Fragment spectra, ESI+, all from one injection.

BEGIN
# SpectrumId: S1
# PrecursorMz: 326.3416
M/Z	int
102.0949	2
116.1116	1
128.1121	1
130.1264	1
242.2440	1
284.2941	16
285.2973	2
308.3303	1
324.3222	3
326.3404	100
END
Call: Tentative formulas, best first: C21H44NO+ (26% of fragment height). Top candidate: [M+H]+ of C21H43NO. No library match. Retention time: 511 s.

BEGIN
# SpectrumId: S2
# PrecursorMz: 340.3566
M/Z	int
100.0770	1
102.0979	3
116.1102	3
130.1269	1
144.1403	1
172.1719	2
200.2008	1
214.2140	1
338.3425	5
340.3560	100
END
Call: Fragments with one fitting formula: 100.0770 C5H10NO+. No formula scored well. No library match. Retention time: 534 s.

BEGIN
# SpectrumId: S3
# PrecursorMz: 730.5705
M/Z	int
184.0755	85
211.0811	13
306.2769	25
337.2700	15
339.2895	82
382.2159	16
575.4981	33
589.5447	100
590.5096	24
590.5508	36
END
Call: Ion formula probably C41H81NO7P+. Likely class: Glycerophospholipids. Retention time: 535 s.
Annotated peaks: 339.2895 = C21H39O3+; 575.4981 = C36H65NO4+•

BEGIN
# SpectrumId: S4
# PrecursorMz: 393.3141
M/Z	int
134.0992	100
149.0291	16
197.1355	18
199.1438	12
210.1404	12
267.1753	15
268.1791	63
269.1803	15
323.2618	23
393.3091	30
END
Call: Ion formula probably C28H41O+. A better scan would help confirm this. Some main peaks are unassigned, so the spectrum may be mixed. Retention time: 540 s.

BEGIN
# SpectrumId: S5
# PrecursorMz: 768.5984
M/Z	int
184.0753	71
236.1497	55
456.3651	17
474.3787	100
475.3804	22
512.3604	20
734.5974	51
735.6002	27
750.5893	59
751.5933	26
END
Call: Mass differences fit H2O to 750.5893. No formula scored well. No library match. Retention time: 541 s.

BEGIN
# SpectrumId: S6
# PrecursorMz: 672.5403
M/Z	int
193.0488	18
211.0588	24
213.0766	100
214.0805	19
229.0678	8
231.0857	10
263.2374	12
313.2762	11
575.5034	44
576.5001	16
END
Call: Ion formula probably C38H74NO8+. Retention time: 561 s.
Annotated peaks: 213.0766 = C10H13O5+; 263.2374 = C18H31O+; 313.2762 = C19H37O3+; 575.5034 = C37H67O4+ loss of CH7NO4; 576.5001 = C36H66NO4+ loss of C2H8O4

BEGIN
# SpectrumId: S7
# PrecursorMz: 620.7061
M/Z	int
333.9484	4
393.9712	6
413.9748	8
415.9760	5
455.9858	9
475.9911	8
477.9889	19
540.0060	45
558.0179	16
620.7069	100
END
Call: Likely inorganic or metal-containing ion. Retention time: 574 s.

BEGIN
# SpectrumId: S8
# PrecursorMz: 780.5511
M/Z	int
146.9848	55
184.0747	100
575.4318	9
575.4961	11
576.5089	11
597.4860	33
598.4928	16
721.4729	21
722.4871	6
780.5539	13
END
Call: Ion formula probably C42H80NNaO8P+. Likely class: Glycerophospholipids. Retention time: 577 s.
Annotated peaks: 146.9848 = C4H4O4P+; 598.4928 = C33H70NNaO4P+; 780.5539 = C42H80NNaO8P+ precursor

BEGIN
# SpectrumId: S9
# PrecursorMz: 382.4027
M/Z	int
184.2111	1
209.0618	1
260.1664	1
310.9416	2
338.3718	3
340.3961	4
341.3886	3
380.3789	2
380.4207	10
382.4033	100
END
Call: Ion formula probably C25H52NO+. A better scan would help confirm this. Retention time: 601 s.

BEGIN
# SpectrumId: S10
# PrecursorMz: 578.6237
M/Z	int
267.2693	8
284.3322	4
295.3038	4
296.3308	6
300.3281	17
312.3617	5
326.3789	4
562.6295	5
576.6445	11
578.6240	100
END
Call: Ion formula probably C39H80NO+. Retention time: 602 s.
Annotated peaks: 267.2693 = C18H35O+; 284.3322 = C19H42N+; 296.3308 = C20H42N+; 300.3281 = C19H42NO+; 312.3617 = C21H46N+; 326.3789 = C22H48N+; 578.6240 = C39H80NO+ precursor

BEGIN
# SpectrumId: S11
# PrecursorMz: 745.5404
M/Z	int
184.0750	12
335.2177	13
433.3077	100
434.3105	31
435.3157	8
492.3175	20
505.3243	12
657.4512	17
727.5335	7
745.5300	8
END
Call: No formula scored well. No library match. Retention time: 612 s.

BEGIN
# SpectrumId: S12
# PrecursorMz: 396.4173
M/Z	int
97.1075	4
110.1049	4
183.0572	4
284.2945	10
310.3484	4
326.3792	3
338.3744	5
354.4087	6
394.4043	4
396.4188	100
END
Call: Ion formula probably C26H54NO+. A better scan would help confirm this. Retention time: 612 s.

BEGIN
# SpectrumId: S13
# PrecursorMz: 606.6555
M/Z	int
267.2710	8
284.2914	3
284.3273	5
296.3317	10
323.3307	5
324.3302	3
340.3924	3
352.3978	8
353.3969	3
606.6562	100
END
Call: Tentative formulas, best first: C41H84NO+ (49% of fragment height). If C41H84NO+: fragment formulas: 352.3978 C24H50N+, 324.3302 C21H42NO+, 323.3307 C22H43O+, 296.3317 C20H42N+, 267.2710 C18H35O+. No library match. Retention time: 632 s.

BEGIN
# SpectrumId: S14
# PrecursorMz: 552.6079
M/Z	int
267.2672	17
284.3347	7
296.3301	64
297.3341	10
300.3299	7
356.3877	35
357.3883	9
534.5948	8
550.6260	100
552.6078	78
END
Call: Ion formula probably C37H78NO+. Retention time: 637 s.

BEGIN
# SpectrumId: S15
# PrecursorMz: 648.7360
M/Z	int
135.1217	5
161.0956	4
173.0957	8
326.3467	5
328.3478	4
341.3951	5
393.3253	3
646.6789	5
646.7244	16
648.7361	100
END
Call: Ion formula probably C45H94N+. Retention time: 646 s.

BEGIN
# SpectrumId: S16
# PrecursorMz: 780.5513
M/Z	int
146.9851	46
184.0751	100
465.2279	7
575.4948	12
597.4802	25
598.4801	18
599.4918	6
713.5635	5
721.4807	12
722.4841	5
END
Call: Ion formula probably C42H80NNaO8P+. Likely class: Glycerophospholipids. Retention time: 649 s.
Annotated peaks: 146.9851 = C4H4O4P+; 721.4807 = C39H71NaO8P+ loss of C3H9N

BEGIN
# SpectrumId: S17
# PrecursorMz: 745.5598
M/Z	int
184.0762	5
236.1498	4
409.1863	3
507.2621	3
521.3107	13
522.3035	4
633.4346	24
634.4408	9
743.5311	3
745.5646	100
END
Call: No formula scored well. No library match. Retention time: 652 s.

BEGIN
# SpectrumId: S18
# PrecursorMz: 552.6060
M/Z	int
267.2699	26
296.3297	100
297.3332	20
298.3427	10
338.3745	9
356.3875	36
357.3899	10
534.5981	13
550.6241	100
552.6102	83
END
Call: Ion formula probably C37H78NO+. Retention time: 669 s.

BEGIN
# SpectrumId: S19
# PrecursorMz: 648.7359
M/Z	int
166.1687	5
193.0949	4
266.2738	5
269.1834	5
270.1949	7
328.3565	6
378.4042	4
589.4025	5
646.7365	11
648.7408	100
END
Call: Ion formula probably C45H94N+. A better scan would help confirm this. Retention time: 681 s.

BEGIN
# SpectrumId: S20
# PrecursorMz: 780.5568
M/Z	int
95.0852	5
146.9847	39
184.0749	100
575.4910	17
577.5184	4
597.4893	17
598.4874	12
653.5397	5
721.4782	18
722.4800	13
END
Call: Ion formula probably C42H80NNaO8P+. Likely class: Glycerophospholipids. Retention time: 683 s.
Annotated peaks: 95.0852 = C7H11+; 146.9847 = C4H4O4P+; 721.4782 = C39H71NaO8P+ loss of C3H9N; 722.4800 = C38H70NNaO8P+ loss of C4H10

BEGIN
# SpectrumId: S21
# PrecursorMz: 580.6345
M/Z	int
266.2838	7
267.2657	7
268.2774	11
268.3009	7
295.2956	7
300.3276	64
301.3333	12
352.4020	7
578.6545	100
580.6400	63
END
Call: Ion formula probably C39H82NO+. A better scan would help confirm this. Retention time: 684 s.

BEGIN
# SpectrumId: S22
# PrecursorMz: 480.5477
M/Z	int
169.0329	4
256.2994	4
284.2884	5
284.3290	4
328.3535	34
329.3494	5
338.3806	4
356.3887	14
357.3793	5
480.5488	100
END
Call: Ion formula probably C33H70N+. A better scan would help confirm this. Retention time: 714 s.

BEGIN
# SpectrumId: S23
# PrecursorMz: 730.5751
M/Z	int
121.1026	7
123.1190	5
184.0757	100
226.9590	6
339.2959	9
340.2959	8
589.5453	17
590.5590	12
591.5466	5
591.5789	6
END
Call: Ion formula probably C41H81NO7P+. Likely class: Glycerophospholipids. Retention time: 740 s.
Annotated peaks: 121.1026 = C9H13+; 591.5466 = C35H76O4P+; 591.5789 = C39H75O3+

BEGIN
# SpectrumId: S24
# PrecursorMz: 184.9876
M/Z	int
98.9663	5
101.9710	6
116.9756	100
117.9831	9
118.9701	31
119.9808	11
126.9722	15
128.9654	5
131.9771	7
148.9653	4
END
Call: Likely inorganic or metal-containing ion. Retention time: 744 s.

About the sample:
Acquired on: impact
Sample metadata: run type: blank
Title: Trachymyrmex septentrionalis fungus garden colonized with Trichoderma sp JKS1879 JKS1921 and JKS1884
